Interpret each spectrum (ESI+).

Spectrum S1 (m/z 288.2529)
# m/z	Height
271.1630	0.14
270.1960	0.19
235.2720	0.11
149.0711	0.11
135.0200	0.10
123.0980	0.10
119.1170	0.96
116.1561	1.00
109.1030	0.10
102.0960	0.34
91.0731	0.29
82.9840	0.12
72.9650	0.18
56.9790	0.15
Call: Ion formula probably C16H34NO3+. A better scan would help confirm this. Much of the strong signal is not assigned to this ion. Elutes at 767 s.

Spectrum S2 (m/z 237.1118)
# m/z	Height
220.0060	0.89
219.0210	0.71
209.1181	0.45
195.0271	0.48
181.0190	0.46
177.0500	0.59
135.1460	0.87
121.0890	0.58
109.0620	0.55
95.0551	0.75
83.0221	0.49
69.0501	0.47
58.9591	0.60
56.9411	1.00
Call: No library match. No formula scored well. Elutes at 768 s.

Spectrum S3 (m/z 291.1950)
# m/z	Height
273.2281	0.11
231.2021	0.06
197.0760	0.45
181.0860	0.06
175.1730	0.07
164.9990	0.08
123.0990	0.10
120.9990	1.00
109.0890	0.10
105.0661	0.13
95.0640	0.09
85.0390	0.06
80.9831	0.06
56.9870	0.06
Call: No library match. No formula scored well. Elutes at 765 s.

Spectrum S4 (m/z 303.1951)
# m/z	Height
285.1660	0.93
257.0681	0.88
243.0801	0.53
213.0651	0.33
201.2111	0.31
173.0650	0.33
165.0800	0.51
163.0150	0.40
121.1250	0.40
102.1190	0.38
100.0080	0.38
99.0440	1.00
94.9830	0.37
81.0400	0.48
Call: Ion formula probably C19H27O3+. Elutes at 754 s.

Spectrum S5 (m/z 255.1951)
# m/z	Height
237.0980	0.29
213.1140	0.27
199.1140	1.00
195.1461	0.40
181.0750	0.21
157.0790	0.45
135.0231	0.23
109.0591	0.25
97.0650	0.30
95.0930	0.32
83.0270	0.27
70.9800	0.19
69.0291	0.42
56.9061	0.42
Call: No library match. No formula scored well. Elutes at 767 s.

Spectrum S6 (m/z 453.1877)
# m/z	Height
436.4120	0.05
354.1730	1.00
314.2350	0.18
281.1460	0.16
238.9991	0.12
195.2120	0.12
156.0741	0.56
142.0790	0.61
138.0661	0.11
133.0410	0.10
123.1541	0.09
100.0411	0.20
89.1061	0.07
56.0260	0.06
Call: Ion formula probably C24H30NaO7+. Another ion of the same compound would help confirm this. Much of the strong signal is not assigned to this ion. Elutes at 762 s.

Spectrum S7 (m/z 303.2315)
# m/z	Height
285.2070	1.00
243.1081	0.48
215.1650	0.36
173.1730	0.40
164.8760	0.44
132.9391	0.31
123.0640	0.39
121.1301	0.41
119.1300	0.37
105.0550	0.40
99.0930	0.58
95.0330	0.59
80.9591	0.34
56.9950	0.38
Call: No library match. No formula scored well. Elutes at 759 s.

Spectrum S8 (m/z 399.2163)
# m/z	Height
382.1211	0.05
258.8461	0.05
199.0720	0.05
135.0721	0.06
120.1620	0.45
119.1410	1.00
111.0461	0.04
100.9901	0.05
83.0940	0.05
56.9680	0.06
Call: Ion formula probably C24H31O5+. A better scan would help confirm this. Much of the strong signal is not assigned to this ion. Elutes at 755 s.

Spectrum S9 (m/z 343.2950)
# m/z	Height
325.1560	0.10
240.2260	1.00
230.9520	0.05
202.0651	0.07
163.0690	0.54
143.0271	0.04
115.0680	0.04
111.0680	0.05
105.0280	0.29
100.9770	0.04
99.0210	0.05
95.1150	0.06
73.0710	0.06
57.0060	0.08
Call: Ion formula probably C19H39N2O3+. Much of the strong signal is not assigned to this ion. Elutes at 764 s.

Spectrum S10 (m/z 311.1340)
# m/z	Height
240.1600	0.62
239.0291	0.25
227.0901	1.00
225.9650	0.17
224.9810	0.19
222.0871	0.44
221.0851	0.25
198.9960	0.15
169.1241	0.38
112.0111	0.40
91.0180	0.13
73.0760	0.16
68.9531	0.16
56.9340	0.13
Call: Likely siloxane background ion. A better scan would help confirm this. Confidence 0.93. Elutes at 764 s.

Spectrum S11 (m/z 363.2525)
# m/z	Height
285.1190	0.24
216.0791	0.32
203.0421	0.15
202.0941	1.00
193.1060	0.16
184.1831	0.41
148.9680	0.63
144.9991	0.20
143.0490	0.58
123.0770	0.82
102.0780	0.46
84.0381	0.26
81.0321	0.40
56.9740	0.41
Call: Ion formula probably C22H35O4+. A better scan would help confirm this. Much of the strong signal is not assigned to this ion. Elutes at 765 s.

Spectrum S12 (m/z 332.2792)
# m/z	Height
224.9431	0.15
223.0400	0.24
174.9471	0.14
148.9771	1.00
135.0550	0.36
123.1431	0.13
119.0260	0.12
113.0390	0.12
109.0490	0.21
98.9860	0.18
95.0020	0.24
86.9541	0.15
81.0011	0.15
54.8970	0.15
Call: Ion formula probably C18H38NO4+. Much of the strong signal is not assigned to this ion. Elutes at 757 s.

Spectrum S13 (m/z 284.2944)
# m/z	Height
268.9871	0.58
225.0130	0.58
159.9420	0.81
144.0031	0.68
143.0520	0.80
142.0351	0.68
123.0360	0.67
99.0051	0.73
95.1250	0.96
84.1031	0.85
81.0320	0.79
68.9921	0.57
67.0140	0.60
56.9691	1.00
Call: Ion formula probably C18H38NO+. Much of the strong signal is not assigned to this ion. Elutes at 759 s.

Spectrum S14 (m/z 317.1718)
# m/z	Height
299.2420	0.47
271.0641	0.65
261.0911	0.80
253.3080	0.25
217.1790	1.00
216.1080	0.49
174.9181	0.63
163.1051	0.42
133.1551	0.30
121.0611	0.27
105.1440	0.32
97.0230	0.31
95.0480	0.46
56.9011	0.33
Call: Ion formula probably C17H26NaO4+. Another ion of the same compound would help confirm this. Elutes at 760 s.

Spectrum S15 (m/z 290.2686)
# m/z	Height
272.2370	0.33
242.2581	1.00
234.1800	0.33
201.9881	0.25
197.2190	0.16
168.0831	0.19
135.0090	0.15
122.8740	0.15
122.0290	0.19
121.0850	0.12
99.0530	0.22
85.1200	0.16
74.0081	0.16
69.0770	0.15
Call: Ion formula probably C16H36NO3+. Another ion of the same compound would help confirm this. Elutes at 758 s.

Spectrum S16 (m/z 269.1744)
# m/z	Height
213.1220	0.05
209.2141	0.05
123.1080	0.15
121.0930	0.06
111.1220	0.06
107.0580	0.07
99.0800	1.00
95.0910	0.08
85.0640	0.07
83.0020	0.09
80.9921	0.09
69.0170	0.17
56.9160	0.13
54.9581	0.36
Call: Ion formula probably C15H25O4+. Confidence 0.81. Elutes at 753 s.
Fragment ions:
  85.0640 C5H9O+
  99.0800 C6H11O+

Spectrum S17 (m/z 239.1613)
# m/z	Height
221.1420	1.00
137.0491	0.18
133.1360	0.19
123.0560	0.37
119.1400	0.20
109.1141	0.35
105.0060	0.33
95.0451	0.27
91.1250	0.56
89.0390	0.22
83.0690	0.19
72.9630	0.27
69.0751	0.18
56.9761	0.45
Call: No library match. No formula scored well. Elutes at 759 s.

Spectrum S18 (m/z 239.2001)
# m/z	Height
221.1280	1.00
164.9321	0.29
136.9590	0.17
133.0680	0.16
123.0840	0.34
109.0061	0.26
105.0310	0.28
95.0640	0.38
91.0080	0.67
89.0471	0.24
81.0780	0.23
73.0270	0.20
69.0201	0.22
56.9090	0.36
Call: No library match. No formula scored well. Elutes at 765 s.

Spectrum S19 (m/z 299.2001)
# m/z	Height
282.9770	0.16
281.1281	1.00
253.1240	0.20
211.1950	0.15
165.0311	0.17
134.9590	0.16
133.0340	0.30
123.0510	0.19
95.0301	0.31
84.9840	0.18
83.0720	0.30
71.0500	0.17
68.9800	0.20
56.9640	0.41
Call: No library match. No formula scored well. Elutes at 759 s.

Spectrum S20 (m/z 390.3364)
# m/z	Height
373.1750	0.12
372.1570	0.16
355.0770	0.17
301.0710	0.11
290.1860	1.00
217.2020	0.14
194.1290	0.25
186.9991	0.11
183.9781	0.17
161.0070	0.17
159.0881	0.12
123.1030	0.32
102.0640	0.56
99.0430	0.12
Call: Ion formula probably C25H44NO2+. A better scan would help confirm this. Elutes at 758 s.

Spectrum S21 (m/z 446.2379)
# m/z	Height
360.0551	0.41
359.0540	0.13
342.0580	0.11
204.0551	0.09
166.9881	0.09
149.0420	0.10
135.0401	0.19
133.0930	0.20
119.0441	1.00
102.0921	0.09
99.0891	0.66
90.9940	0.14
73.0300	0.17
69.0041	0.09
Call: Ion formula probably C21H36NO9+. A better scan would help confirm this. Much of the strong signal is not assigned to this ion. Elutes at 764 s.

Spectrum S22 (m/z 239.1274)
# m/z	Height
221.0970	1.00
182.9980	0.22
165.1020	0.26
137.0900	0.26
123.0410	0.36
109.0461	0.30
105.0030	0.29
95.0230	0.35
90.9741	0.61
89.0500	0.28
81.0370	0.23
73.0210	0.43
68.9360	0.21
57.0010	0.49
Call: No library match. No formula scored well. Elutes at 767 s.

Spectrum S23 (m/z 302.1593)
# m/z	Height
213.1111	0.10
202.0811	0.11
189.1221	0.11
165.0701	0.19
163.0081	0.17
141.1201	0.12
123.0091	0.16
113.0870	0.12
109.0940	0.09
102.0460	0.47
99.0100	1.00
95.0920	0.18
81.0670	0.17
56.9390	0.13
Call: Ion formula probably C14H24NO6+. A better scan would help confirm this. Much of the strong signal is not assigned to this ion. Elutes at 762 s.

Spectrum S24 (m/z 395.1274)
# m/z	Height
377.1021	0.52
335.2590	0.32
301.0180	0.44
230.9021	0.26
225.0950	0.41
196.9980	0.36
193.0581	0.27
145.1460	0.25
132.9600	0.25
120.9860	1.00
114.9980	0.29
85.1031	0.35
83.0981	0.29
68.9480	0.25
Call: The ion is C26H19O4+. A better scan would help confirm this. Elutes at 753 s.

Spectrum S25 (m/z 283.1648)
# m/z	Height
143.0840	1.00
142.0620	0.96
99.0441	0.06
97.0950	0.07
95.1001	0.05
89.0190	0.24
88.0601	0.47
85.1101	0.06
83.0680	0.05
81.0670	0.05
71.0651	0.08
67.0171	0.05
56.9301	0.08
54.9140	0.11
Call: Ion formula probably C14H23N2O4+. A better scan would help confirm this. Elutes at 766 s.

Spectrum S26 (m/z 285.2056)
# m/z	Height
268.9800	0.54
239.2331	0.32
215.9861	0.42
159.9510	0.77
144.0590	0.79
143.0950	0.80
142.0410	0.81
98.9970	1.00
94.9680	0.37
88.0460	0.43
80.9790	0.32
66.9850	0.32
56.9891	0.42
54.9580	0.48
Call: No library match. No formula scored well. Elutes at 769 s.

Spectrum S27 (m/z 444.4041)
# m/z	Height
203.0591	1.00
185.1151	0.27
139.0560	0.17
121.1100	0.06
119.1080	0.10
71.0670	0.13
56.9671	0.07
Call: The ion is C26H54NO4+. A better scan would help confirm this. Elutes at 754 s.

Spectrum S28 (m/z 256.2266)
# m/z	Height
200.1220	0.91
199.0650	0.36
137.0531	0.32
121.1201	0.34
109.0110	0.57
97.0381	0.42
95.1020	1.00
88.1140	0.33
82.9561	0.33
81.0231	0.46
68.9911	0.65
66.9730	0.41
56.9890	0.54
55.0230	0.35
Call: Ion formula probably C15H30NO2+. A better scan would help confirm this. Elutes at 759 s.

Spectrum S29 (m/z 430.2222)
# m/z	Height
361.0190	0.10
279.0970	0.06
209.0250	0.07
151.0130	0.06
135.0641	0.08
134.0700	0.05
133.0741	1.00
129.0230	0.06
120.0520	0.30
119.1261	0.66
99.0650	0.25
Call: Ion formula probably C24H32NO6+. A better scan would help confirm this. Elutes at 768 s.

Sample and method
Organism: Homo sapiens
Instrument: Orbitrap Eclipse
Sample: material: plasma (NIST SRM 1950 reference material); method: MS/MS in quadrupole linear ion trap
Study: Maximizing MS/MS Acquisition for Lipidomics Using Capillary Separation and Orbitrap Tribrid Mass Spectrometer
